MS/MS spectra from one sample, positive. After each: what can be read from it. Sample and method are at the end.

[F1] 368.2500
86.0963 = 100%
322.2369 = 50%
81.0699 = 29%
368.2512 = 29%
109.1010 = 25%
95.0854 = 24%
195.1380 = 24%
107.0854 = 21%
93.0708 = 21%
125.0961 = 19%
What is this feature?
By mass alone: 109.1010 C8H13+, 107.0854 C8H11+, 95.0854 C7H11+, 93.0708 C7H9+, 86.0963 C5H12N+, 81.0699 C6H9+. Possible markers: 86.0963 (leucine or isoleucine immonium). No confident formula. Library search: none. Eluted at 4.6 min.

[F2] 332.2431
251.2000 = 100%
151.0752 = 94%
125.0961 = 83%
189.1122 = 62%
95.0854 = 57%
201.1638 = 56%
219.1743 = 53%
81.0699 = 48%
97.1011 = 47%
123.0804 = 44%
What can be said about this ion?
Ion formula probably C17H34NO5+. (p = 0.53). Eluted at 4.6 min.
Candidates for C17H30O5 [M+NH4]+, with the chance of each: CC(=O)OCC(C)C1CCC2(C)C(O)CCC(C)(O)C2C1O, p=0.07; CC(=O)OC1CCC(C)(O)C2C(O)C(C(C)CO)CCC12C, p=0.03; none of these, p=0.90
Annotated peaks: 251.2000: C16H27O2+ (CH7NO3 lost); 219.1743: C15H23O+ (C2H11NO4 lost); 201.1638: C15H21+ (C2H13NO5 lost); 189.1122: C9H17O4+ (C8H17NO lost); 151.0752: C9H11O2+ (C8H23NO3 lost); 97.1011: C7H13+; 95.0854: C7H11+; 81.0699: C6H9+

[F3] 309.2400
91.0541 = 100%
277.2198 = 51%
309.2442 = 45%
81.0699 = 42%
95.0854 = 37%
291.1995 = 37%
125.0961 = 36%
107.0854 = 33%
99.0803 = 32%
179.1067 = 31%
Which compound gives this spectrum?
By mass alone: 107.0854 C8H11+, 95.0854 C7H11+, 91.0541 C7H7+, 81.0699 C6H9+. Possible markers: 91.0541 (benzyl or tropylium). No confident formula. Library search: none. Eluted at 4.8 min.

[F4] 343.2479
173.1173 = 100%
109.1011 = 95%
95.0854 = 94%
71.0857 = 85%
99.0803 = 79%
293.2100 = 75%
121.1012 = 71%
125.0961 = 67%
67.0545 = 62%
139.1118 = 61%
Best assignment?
Tentatively the lipid FA 18:2;O3 methyl ester (C19H34O5, [M+H]+). (p = 0.50). Eluted at 4.7 min.
Annotated peaks: 293.2100: C18H29O3+ (CH6O2 lost); 173.1173: C9H17O3+ (C10H18O2 lost); 139.1118: C9H15O+; 109.1011: C8H13+; 99.0803: C6H11O+; 95.0854: C7H11+; 71.0857: C5H11+; 67.0545: C5H7+

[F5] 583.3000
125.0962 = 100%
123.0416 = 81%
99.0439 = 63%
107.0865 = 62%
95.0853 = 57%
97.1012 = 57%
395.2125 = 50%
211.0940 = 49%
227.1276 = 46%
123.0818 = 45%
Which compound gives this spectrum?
By mass alone: 107.0865 C8H11+, 97.1012 C7H13+, 95.0853 C7H11+. No confident formula. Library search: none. Eluted at 4.6 min.

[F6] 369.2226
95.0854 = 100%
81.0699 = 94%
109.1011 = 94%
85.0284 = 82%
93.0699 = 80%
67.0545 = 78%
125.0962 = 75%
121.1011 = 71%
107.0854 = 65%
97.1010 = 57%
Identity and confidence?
Ion formula probably C18H34NaO6+. This ion alone may not settle the call. (p = 0.66). Eluted at 4.6 min.
Annotated peaks: 109.1011: C8H13+; 107.0854: C8H11+; 97.1010: C7H13+; 95.0854: C7H11+; 93.0699: C7H9+; 85.0284: C4H5O2+; 81.0699: C6H9+; 67.0545: C5H7+

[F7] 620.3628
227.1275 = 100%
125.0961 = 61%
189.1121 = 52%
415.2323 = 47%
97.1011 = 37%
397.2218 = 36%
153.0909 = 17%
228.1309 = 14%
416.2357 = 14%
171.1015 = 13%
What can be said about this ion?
Ion formula probably C30H54NO12+. Eluted at 4.8 min.
Annotated peaks: 415.2323: C21H35O8+; 397.2218: C21H33O7+; 227.1275: C12H19O4+; 189.1121: C9H17O4+; 171.1015: C9H15O3+; 153.0909: C9H13O2+; 97.1011: C7H13+

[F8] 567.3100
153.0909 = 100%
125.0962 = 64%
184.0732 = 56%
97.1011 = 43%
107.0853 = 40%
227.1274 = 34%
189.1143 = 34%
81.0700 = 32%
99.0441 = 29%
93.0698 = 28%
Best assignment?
By mass alone: 107.0853 C8H11+, 97.1011 C7H13+, 93.0698 C7H9+, 81.0700 C6H9+. No confident formula. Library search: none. Eluted at 4.8 min.

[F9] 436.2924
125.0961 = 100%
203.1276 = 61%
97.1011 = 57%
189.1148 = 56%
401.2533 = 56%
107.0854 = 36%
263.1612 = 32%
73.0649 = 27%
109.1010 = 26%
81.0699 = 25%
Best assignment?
Ion formula probably C21H42NO8+. (p = 0.67). Eluted at 4.7 min.
Annotated peaks: 401.2533: C21H37O7+ (H2O + NH3 lost); 203.1276: C10H19O4+; 109.1010: C8H13+; 107.0854: C8H11+; 97.1011: C7H13+; 81.0699: C6H9+; 73.0649: C4H9O+

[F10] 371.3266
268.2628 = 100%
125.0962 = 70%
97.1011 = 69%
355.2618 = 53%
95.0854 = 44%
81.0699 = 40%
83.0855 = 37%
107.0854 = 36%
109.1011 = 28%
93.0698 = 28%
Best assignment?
Ion formula C21H43N2O3+; adduct and structure open. A better scan would help confirm this. (p = 0.98). Eluted at 4.8 min.
Annotated peaks: 268.2628: C17H34NO+ (C4H9NO2 lost); 109.1011: C8H13+; 107.0854: C8H11+; 97.1011: C7H13+; 95.0854: C7H11+; 93.0698: C7H9+; 83.0855: C6H11+; 81.0699: C6H9+

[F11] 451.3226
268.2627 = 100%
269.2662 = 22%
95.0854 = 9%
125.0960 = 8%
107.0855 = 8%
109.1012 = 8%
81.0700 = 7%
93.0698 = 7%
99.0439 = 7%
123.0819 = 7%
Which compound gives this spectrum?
By mass alone: 109.1012 C8H13+, 107.0855 C8H11+, 95.0854 C7H11+, 93.0698 C7H9+, 81.0700 C6H9+. No confident formula. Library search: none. Eluted at 4.8 min.

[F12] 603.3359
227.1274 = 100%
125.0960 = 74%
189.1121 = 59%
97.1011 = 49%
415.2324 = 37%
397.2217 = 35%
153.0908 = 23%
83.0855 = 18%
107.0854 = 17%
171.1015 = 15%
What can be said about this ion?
Ion formula probably C30H51O12+. Eluted at 4.8 min.
Annotated peaks: 415.2324: C21H35O8+ (C9H16O4 lost); 397.2217: C21H33O7+; 227.1274: C12H19O4+; 189.1121: C9H17O4+; 171.1015: C9H15O3+; 153.0908: C9H13O2+; 107.0854: C8H11+; 97.1011: C7H13+; 83.0855: C6H11+

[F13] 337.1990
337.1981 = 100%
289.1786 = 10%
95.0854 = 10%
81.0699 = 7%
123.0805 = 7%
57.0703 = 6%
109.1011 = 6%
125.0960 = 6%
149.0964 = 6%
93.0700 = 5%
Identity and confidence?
Ion formula probably C19H29O5+. This spectrum alone may not be enough to confirm it. (p = 0.59). Eluted at 4.6 min.
Annotated peaks: 337.1981: C19H29O5+ (precursor); 289.1786: C18H25O3+ (CH4O2 lost); 109.1011: C8H13+; 95.0854: C7H11+; 93.0700: C7H9+; 81.0699: C6H9+; 57.0703: C4H9+

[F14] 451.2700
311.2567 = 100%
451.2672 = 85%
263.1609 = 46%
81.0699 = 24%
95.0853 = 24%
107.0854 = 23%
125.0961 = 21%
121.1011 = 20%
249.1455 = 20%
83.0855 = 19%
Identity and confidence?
By mass alone: 107.0854 C8H11+, 95.0853 C7H11+, 83.0855 C6H11+, 81.0699 C6H9+. Tentative formulas, best first: C26H35N4O3+, score 0.17. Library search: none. Eluted at 4.9 min.

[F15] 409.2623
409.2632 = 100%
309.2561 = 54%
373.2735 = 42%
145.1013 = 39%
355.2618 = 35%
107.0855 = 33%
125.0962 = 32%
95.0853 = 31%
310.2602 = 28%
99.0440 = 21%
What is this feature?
By mass alone: 145.1013 C11H13+, 107.0855 C8H11+, 95.0853 C7H11+. No confident formula. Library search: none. Eluted at 4.7 min.

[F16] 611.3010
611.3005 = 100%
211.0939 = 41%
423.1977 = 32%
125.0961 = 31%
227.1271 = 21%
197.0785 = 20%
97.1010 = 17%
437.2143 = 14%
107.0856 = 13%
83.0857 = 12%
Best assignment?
Ion formula probably C29H48NaO12+. Eluted at 4.7 min.
Annotated peaks: 611.3005: C29H48NaO12+ (precursor); 211.0939: C9H16NaO4+; 197.0785: C8H14NaO4+; 107.0856: C8H11+; 97.1010: C7H13+; 83.0857: C6H11+

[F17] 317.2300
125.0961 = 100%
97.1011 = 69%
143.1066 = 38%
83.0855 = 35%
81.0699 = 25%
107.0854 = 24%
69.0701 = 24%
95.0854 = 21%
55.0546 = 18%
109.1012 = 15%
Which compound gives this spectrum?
By mass alone: 109.1012 C8H13+, 107.0854 C8H11+, 97.1011 C7H13+, 95.0854 C7H11+, 83.0855 C6H11+, 81.0699 C6H9+, 69.0701 C5H9+, 55.0546 C4H7+. Tentative formulas, best first: C17H33O5+, score 0.36. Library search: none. Eluted at 4.9 min.

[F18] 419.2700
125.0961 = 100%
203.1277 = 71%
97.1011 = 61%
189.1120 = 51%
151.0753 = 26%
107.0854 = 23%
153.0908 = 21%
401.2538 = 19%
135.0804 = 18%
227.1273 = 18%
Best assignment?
By mass alone: 107.0854 C8H11+, 97.1011 C7H13+. No confident formula. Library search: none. Eluted at 4.7 min.

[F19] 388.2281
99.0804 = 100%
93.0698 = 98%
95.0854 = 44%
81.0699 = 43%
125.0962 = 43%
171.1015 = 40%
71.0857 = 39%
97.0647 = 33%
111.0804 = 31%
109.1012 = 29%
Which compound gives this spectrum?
By mass alone: 109.1012 C8H13+, 95.0854 C7H11+, 93.0698 C7H9+, 81.0699 C6H9+, 71.0857 C5H11+. No confident formula. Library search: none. Eluted at 4.8 min.

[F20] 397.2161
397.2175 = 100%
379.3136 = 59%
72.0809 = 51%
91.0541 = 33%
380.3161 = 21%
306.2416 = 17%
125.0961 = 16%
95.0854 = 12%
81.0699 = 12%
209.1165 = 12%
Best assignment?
Ion formula probably C19H34NaO7+. This ion alone may not settle the call. (p = 0.66). Eluted at 4.9 min.
Annotated peaks: 397.2175: C19H34NaO7+ (precursor); 95.0854: C7H11+; 91.0541: C7H7+; 81.0699: C6H9+

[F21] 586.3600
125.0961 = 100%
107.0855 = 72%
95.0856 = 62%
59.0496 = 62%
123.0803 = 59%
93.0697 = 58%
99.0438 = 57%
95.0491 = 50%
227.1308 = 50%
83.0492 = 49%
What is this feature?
Ion formula probably C28H53NNaO10+. This ion alone may not settle the call. (p = 0.61). Eluted at 4.6 min.
Annotated peaks: 107.0855: C8H11+; 99.0438: C5H7O2+; 95.0856: C7H11+; 95.0491: C6H7O+; 93.0697: C7H9+; 83.0492: C5H7O+; 59.0496: C3H7O+

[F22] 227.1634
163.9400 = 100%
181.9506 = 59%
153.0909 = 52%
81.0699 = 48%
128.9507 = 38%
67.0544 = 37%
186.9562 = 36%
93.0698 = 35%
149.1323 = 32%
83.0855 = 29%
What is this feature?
Ion formula probably C13H23O3+. (p = 0.69). Eluted at 4.7 min.
Annotated peaks: 153.0909: C9H13O2+ (C4H10O lost); 149.1323: C11H17+ (C2H6O3 lost); 93.0698: C7H9+ (C6H14O3 lost); 83.0855: C6H11+ (C7H12O3 lost); 81.0699: C6H9+ (C7H14O3 lost); 67.0544: C5H7+ (C8H16O3 lost)

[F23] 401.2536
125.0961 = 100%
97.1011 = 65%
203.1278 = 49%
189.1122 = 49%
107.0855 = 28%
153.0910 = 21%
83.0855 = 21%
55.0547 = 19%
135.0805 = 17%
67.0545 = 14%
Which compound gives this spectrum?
C21H37O7+; most likely C21H36O7 as [M+H]+. No structure assigned. (p = 0.75). Eluted at 4.7 min.
Candidates for C21H36O7 [M+H]+, with the chance of each: Bonactin, CCC(O)CC1CCC(C(C)C(=O)OC(C)CC2CCC(C(C)C(=O)O)O2)O1, p=0.10; none of these, p=0.90
Annotated peaks: 203.1278: C10H19O4+ (C11H18O3 lost); 189.1122: C9H17O4+; 153.0910: C9H13O2+; 135.0805: C9H11O+; 107.0855: C8H11+; 97.1011: C7H13+; 83.0855: C6H11+; 67.0545: C5H7+; 55.0547: C4H7+

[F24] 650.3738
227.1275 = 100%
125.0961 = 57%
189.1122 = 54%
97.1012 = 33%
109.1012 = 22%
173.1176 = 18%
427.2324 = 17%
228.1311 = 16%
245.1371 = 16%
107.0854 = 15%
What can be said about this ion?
Ion formula probably C31H56NO13+. Eluted at 4.6 min.
Annotated peaks: 427.2324: C22H35O8+; 245.1371: C12H21O5+; 227.1275: C12H19O4+; 189.1122: C9H17O4+; 173.1176: C9H17O3+; 109.1012: C8H13+; 107.0854: C8H11+; 97.1012: C7H13+

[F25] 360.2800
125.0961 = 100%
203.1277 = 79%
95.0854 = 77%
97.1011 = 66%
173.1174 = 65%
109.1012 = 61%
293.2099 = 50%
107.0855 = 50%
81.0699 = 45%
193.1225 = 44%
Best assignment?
By mass alone: 109.1012 C8H13+, 107.0855 C8H11+, 97.1011 C7H13+, 95.0854 C7H11+, 81.0699 C6H9+. No confident formula. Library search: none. Eluted at 4.7 min.

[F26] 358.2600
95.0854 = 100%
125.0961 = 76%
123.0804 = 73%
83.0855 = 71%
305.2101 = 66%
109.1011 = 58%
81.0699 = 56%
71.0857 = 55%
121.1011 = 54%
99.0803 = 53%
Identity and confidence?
Ion formula probably C19H36NO5+. (p = 0.53). Eluted at 4.8 min.
Annotated peaks: 305.2101: C19H29O3+ (2 H2O + NH3 lost); 109.1011: C8H13+; 99.0803: C6H11O+; 95.0854: C7H11+; 83.0855: C6H11+; 81.0699: C6H9+; 71.0857: C5H11+

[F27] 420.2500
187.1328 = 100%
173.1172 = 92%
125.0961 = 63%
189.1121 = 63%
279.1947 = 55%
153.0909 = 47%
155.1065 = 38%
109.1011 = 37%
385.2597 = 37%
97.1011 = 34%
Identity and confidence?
By mass alone: 109.1011 C8H13+, 97.1011 C7H13+. No confident formula. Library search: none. Eluted at 4.6 min.

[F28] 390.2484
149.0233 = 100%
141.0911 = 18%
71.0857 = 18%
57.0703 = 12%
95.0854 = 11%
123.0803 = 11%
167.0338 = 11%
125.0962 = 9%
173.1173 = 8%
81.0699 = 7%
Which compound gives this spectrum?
C19H36NO7+; most likely C19H32O7 as [M+NH4]+. No structure assigned. A better scan would help confirm this. (p = 0.77). Eluted at 4.6 min.
Annotated peaks: 173.1173: C9H17O3+; 167.0338: C8H7O4+; 149.0233: C8H5O3+; 141.0911: C8H13O2+; 95.0854: C7H11+; 81.0699: C6H9+; 71.0857: C5H11+; 57.0703: C4H9+

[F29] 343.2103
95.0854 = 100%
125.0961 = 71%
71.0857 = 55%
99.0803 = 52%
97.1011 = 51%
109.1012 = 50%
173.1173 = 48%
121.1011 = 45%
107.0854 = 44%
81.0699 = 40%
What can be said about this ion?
Ion formula C18H31O6+; adduct and structure open. A better scan would help confirm this. (p = 0.91). Eluted at 4.7 min.
Annotated peaks: 173.1173: C9H17O3+ (C9H14O3 lost); 109.1012: C8H13+; 107.0854: C8H11+; 99.0803: C6H11O+; 97.1011: C7H13+; 95.0854: C7H11+; 81.0699: C6H9+; 71.0857: C5H11+

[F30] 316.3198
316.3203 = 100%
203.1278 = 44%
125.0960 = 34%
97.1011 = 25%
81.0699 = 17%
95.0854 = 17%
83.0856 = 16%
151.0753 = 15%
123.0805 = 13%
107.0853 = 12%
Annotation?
Ion formula C19H42NO2+; adduct and structure open. A better scan would help confirm this. (p = 0.92). Eluted at 4.7 min.
Annotated peaks: 316.3203: C19H42NO2+ (precursor); 107.0853: C8H11+; 97.1011: C7H13+; 95.0854: C7H11+; 83.0856: C6H11+; 81.0699: C6H9+

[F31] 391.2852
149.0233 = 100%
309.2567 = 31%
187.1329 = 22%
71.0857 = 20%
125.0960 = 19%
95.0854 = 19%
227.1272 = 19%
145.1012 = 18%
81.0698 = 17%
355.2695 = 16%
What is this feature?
Ion formula probably C24H39O4+. (p = 0.84). Eluted at 4.7 min.
Annotated peaks: 309.2567: C23H33+ (CH6O4 lost); 227.1272: C12H19O4+ (C12H20 lost); 187.1329: C10H19O3+; 149.0233: C8H5O3+; 145.1012: C11H13+; 95.0854: C7H11+; 81.0698: C6H9+; 71.0857: C5H11+

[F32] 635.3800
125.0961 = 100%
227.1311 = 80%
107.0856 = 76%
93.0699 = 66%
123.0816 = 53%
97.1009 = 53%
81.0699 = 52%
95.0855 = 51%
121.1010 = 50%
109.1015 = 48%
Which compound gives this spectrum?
By mass alone: 109.1015 C8H13+, 107.0856 C8H11+, 97.1009 C7H13+, 95.0855 C7H11+, 93.0699 C7H9+, 81.0699 C6H9+. No confident formula. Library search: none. Eluted at 4.8 min.

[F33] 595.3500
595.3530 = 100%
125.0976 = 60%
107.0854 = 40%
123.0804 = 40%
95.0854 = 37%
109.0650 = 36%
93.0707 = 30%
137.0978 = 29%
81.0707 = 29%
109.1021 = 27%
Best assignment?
By mass alone: 109.1021 C8H13+, 107.0854 C8H11+, 95.0854 C7H11+, 93.0707 C7H9+, 81.0707 C6H9+. No confident formula. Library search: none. Eluted at 4.6 min.

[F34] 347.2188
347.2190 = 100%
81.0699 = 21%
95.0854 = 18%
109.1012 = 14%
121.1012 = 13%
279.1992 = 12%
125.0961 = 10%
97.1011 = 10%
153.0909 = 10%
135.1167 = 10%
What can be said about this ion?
Ion formula probably C19H32NaO4+. (p = 0.54). Eluted at 4.9 min.
Annotated peaks: 347.2190: C19H32NaO4+ (precursor); 153.0909: C9H13O2+ (C10H19NaO2 lost); 135.1167: C10H15+; 109.1012: C8H13+; 97.1011: C7H13+; 95.0854: C7H11+; 81.0699: C6H9+

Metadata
Source: Homo sapiens
Mass spectrometer: Q Exactive
Preparation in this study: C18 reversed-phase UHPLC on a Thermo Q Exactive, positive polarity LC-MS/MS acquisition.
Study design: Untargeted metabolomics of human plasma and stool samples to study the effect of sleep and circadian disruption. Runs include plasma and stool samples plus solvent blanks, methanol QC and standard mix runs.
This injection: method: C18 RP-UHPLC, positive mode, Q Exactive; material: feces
Data set: ONR HumanStudy
Keywords: Sleep
